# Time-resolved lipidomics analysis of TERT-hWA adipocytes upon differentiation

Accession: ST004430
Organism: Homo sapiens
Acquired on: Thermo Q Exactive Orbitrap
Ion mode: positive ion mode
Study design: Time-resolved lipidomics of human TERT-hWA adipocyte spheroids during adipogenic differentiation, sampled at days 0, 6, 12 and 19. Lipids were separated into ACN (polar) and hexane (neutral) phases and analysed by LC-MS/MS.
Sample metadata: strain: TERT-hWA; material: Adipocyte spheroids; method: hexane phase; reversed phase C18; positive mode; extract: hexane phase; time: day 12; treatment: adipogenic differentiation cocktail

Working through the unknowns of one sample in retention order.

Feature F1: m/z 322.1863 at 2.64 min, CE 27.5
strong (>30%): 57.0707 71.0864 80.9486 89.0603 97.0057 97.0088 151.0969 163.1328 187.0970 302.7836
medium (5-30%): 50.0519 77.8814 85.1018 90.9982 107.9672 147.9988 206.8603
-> Best ion formula, uncertain: C14H28NO7+. This spectrum alone may not be enough to confirm it. The spectrum may be mixed.

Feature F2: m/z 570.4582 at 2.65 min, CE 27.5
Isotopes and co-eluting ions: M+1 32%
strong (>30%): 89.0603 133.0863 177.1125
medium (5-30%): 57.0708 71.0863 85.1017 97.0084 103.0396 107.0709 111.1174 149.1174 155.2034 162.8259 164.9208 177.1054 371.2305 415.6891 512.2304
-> Likely formula C29H60O9 ([M+NH4]+, ion C29H64NO9+).
Annotated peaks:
57.0708: C4H9+
71.0863: C5H11+
85.1017: C6H13+
89.0603: C4H9O2+
103.0396: C4H7O3+
107.0709: C4H11O3+
111.1174: C8H15+
133.0863: C6H13O3+
149.1174: C7H17O3+
177.1125: C8H17O4+
371.2305: C16H35O9+
Structure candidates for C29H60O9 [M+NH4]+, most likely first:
CCCCCCCCCCCCCOCCOCCOCCOCCOCCOCCOCCOCCO: 0.49
CC(C)CCCCCCCCCCOCCOCCOCCOCCOCCOCCOCCOCCO: 0.05
CCCCCCCCCCCC(C)OCCOCCOCCOCCOCCOCCOCCOCCO: 0.03
other: 0.43

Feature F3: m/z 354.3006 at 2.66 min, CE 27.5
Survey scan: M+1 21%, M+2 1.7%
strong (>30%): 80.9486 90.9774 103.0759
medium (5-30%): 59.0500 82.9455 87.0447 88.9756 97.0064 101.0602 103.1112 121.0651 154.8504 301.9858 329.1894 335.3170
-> Best ion formula, uncertain: C21H40NO3+. This scan alone may not settle the call.
Annotated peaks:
59.0500: C3H7O+
87.0447: C4H7O2+
101.0602: C5H9O2+
103.0759: C5H11O2+
121.0651: C8H9O+
